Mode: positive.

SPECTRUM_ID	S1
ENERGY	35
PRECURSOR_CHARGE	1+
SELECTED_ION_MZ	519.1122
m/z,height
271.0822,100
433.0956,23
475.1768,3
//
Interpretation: Tentatively Malonylgenistin, O=C(O)CC(=O)OCC1OC(Oc2cc(O)c3c(=O)c(-c4ccc(O)cc4)coc3c2)C(O)C(O)C1O or a related isomer (C24H22O13, [M+H]+). A better scan would help confirm this. Confidence 0.65. Elutes at 3008 s.
Peak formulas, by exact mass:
  271.0822 C12H15O7+
Possible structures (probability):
  Malonylgenistin, O=C(O)CC(=O)OCC1OC(Oc2cc(O)c3c(=O)c(-c4ccc(O)cc4)coc3c2)C(O)C(O)C1O as [M+H]+: 9%
  Pelargonidin 3-O-(6-O-malonyl-glucoside), O=C(O)CC(=O)OCC1OC(Oc2cc3c(O)cc(O)cc3[o+]c2-c2ccc(O)cc2)C(O)C(O)C1O as [M]+: 4%
  not listed: 87%

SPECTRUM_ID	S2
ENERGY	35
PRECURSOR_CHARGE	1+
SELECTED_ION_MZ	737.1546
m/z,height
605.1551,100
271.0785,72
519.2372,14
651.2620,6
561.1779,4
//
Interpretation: Candidate ion formulas, none certain: C35H39BrNaO11+ 0.08. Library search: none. Elutes at 2995 s.

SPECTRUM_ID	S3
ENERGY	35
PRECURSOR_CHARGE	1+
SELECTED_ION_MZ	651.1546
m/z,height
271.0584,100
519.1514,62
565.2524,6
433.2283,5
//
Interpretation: Candidate ion formulas, none certain: C21H37N2O17P2+ 0.13. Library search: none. Elutes at 2994 s.

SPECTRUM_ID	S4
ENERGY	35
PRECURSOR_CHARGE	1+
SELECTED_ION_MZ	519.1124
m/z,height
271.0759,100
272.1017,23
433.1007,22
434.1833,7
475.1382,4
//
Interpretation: Tentatively Malonylgenistin, O=C(O)CC(=O)OCC1OC(Oc2cc(O)c3c(=O)c(-c4ccc(O)cc4)coc3c2)C(O)C(O)C1O or a related isomer (C24H22O13, [M+H]+). A better scan would help confirm this. Confidence 0.65. Elutes at 3015 s.
Peak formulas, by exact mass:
  271.0759 C19H11O2+
Possible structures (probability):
  Malonylgenistin, O=C(O)CC(=O)OCC1OC(Oc2cc(O)c3c(=O)c(-c4ccc(O)cc4)coc3c2)C(O)C(O)C1O as [M+H]+: 9%
  Pelargonidin 3-O-(6-O-malonyl-glucoside), O=C(O)CC(=O)OCC1OC(Oc2cc3c(O)cc(O)cc3[o+]c2-c2ccc(O)cc2)C(O)C(O)C1O as [M]+: 4%
  not listed: 87%

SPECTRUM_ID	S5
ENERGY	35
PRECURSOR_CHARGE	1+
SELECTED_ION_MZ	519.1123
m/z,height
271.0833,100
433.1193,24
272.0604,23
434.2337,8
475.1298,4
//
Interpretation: Candidate ion formulas, none certain: C18H24N4O12P+ 0.15. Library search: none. Elutes at 2994 s.

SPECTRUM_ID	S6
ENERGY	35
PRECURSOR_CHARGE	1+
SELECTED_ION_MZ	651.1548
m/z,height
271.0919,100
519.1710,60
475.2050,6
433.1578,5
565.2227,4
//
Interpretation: Ion formula C29H31O17+; adduct and structure open. A better scan would help confirm this. Much of the strong signal is not assigned to this ion. Elutes at 3013 s.

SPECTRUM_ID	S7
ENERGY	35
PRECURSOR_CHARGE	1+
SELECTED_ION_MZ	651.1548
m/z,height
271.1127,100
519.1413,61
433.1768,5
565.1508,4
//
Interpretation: Candidate ion formulas, none certain: C23H32N4O16P+ 0.12. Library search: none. Elutes at 2991 s.

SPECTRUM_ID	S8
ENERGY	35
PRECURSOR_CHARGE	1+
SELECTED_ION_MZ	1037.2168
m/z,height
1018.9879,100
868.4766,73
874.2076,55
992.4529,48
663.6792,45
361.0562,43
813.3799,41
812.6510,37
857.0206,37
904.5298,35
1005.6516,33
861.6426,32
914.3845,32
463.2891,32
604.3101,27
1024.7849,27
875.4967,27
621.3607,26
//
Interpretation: Ion formula probably C48H45O26+. Much of the strong signal is not assigned to this ion. Elutes at 3009 s.

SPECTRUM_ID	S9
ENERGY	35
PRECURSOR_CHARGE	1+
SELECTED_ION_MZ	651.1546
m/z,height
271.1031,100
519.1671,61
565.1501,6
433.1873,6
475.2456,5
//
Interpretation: Ion formula C29H31O17+; adduct and structure open. A better scan would help confirm this. Confidence 0.98. Elutes at 3015 s.
Peak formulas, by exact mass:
  271.1031 C9H19O9+

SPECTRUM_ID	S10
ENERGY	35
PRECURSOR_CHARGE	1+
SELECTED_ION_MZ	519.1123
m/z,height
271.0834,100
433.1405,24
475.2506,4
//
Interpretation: Ion formula C24H23O13+; adduct and structure open. A better scan would help confirm this. Elutes at 3011 s.

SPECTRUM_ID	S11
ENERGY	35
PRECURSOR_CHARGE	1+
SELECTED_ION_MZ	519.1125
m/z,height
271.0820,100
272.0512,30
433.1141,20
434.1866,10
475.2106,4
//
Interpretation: Tentatively Malonylgenistin, O=C(O)CC(=O)OCC1OC(Oc2cc(O)c3c(=O)c(-c4ccc(O)cc4)coc3c2)C(O)C(O)C1O or a related isomer (C24H22O13, [M+H]+). A better scan would help confirm this. Confidence 0.65. Elutes at 3010 s.
Peak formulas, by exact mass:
  271.0820 C12H15O7+
  433.1141 C21H21O10+
Possible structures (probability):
  Malonylgenistin, O=C(O)CC(=O)OCC1OC(Oc2cc(O)c3c(=O)c(-c4ccc(O)cc4)coc3c2)C(O)C(O)C1O as [M+H]+: 9%
  Pelargonidin 3-O-(6-O-malonyl-glucoside), O=C(O)CC(=O)OCC1OC(Oc2cc3c(O)cc(O)cc3[o+]c2-c2ccc(O)cc2)C(O)C(O)C1O as [M]+: 4%
  not listed: 87%

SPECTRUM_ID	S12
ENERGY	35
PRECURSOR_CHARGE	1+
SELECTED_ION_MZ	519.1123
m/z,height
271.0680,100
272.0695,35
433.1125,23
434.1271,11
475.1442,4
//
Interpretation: Ion formula C24H23O13+; adduct and structure open. A better scan would help confirm this. Elutes at 3012 s.

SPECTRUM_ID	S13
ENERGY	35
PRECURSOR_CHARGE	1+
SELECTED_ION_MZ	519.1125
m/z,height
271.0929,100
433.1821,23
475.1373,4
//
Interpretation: Ion formula C24H23O13+; adduct and structure open. A better scan would help confirm this. Much of the strong signal is not assigned to this ion. Elutes at 3010 s.

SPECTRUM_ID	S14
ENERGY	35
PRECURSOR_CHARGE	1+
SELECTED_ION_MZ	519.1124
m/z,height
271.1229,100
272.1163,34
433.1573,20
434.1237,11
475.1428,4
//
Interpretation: Ion formula C24H23O13+; adduct and structure open. A better scan would help confirm this. Much of the strong signal is not assigned to this ion. Elutes at 3016 s.

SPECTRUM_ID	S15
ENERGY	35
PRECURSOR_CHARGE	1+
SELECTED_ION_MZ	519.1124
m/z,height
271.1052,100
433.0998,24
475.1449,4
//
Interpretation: Ion formula C24H23O13+; adduct and structure open. A better scan would help confirm this. Much of the strong signal is not assigned to this ion. Elutes at 3013 s.

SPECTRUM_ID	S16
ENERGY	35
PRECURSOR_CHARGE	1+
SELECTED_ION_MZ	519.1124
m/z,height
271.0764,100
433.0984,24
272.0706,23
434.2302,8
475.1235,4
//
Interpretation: Tentatively Malonylgenistin, O=C(O)CC(=O)OCC1OC(Oc2cc(O)c3c(=O)c(-c4ccc(O)cc4)coc3c2)C(O)C(O)C1O or a related isomer (C24H22O13, [M+H]+). A better scan would help confirm this. Confidence 0.65. Elutes at 3006 s.
Peak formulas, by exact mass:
  271.0764 C19H11O2+
Possible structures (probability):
  Malonylgenistin, O=C(O)CC(=O)OCC1OC(Oc2cc(O)c3c(=O)c(-c4ccc(O)cc4)coc3c2)C(O)C(O)C1O as [M+H]+: 9%
  Pelargonidin 3-O-(6-O-malonyl-glucoside), O=C(O)CC(=O)OCC1OC(Oc2cc3c(O)cc(O)cc3[o+]c2-c2ccc(O)cc2)C(O)C(O)C1O as [M]+: 4%
  not listed: 87%

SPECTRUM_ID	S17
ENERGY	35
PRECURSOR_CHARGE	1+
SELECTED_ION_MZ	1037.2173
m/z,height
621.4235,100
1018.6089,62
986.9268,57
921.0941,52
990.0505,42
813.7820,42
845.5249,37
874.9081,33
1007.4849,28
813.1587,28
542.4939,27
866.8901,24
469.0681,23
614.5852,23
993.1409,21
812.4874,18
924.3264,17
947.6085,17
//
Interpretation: Ion formula probably C48H45O26+. Much of the strong signal is not assigned to this ion. Elutes at 3007 s.

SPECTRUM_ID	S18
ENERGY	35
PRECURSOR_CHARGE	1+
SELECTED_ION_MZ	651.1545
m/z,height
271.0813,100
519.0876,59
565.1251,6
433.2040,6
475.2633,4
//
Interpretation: Ion formula C29H31O17+; adduct and structure open. A better scan would help confirm this. Confidence 0.98. Elutes at 3016 s.
Peak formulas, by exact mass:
  271.0813 C12H15O7+

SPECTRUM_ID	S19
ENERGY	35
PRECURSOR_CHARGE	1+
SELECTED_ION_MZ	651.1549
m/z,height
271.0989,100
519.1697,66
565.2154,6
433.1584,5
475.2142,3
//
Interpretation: Candidate ion formulas, none certain: C21H37N2O17P2+ 0.09. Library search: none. Elutes at 2996 s.

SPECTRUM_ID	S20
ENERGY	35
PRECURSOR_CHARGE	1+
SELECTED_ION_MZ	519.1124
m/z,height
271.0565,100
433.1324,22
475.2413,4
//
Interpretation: Ion formula C24H23O13+; adduct and structure open. A better scan would help confirm this. Elutes at 3014 s.

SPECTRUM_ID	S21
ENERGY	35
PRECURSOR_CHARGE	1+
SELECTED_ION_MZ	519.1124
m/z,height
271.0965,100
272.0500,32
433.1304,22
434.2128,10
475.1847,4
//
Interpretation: Tentatively Malonylgenistin, O=C(O)CC(=O)OCC1OC(Oc2cc(O)c3c(=O)c(-c4ccc(O)cc4)coc3c2)C(O)C(O)C1O or a related isomer (C24H22O13, [M+H]+). A better scan would help confirm this. Confidence 0.65. Elutes at 3013 s.
Peak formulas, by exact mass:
  271.0965 C16H15O4+
Possible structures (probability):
  Malonylgenistin, O=C(O)CC(=O)OCC1OC(Oc2cc(O)c3c(=O)c(-c4ccc(O)cc4)coc3c2)C(O)C(O)C1O as [M+H]+: 9%
  Pelargonidin 3-O-(6-O-malonyl-glucoside), O=C(O)CC(=O)OCC1OC(Oc2cc3c(O)cc(O)cc3[o+]c2-c2ccc(O)cc2)C(O)C(O)C1O as [M]+: 4%
  not listed: 87%

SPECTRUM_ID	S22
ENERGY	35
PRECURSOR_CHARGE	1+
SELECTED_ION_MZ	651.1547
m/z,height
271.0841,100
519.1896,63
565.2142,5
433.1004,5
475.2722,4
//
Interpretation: Candidate ion formulas, none certain: C24H38NaO15P2+ 0.08. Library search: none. Elutes at 2999 s.

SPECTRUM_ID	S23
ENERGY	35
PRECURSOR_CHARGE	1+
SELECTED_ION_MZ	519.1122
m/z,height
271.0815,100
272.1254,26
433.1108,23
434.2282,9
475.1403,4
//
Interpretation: Tentatively Malonylgenistin, O=C(O)CC(=O)OCC1OC(Oc2cc(O)c3c(=O)c(-c4ccc(O)cc4)coc3c2)C(O)C(O)C1O or a related isomer (C24H22O13, [M+H]+). A better scan would help confirm this. Confidence 0.65. Elutes at 3008 s.
Peak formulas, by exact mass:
  271.0815 C12H15O7+
Possible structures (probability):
  Malonylgenistin, O=C(O)CC(=O)OCC1OC(Oc2cc(O)c3c(=O)c(-c4ccc(O)cc4)coc3c2)C(O)C(O)C1O as [M+H]+: 9%
  Pelargonidin 3-O-(6-O-malonyl-glucoside), O=C(O)CC(=O)OCC1OC(Oc2cc3c(O)cc(O)cc3[o+]c2-c2ccc(O)cc2)C(O)C(O)C1O as [M]+: 4%
  not listed: 87%

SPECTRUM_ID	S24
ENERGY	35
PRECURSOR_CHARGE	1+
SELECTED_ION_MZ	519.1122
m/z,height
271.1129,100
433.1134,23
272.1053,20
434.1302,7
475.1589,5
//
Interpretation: Mass differences fit C3H2O3 to 433.1134. Candidate ion formulas, none certain: C24H23O13+ 0.85. Top candidate: [M+H]+ of C24H22O13. Under C24H23O13+: fragments: 433.1134 C21H21O10+, 271.1129 C20H15O+. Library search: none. Elutes at 3003 s.

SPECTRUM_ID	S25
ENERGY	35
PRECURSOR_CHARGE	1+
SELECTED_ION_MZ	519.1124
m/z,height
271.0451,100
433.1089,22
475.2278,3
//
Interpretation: Tentatively Malonylgenistin, O=C(O)CC(=O)OCC1OC(Oc2cc(O)c3c(=O)c(-c4ccc(O)cc4)coc3c2)C(O)C(O)C1O or a related isomer (C24H22O13, [M+H]+). A better scan would help confirm this. Confidence 0.65. Elutes at 3016 s.
Peak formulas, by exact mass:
  271.0451 C11H11O8+
Possible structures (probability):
  Malonylgenistin, O=C(O)CC(=O)OCC1OC(Oc2cc(O)c3c(=O)c(-c4ccc(O)cc4)coc3c2)C(O)C(O)C1O as [M+H]+: 9%
  Pelargonidin 3-O-(6-O-malonyl-glucoside), O=C(O)CC(=O)OCC1OC(Oc2cc3c(O)cc(O)cc3[o+]c2-c2ccc(O)cc2)C(O)C(O)C1O as [M]+: 4%
  not listed: 87%

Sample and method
Listed for the study as a whole: Petroselinum crispum, blank sample
Instrument: LTQ-FT (Thermo Fisher Scientific)
Run details: treatment: cultivation shelf grown, 15N labeled; organism: Petroselinum crispum; cultivar: Paramount; tissue: shoot
Data set: LC-MS analysis of parsley
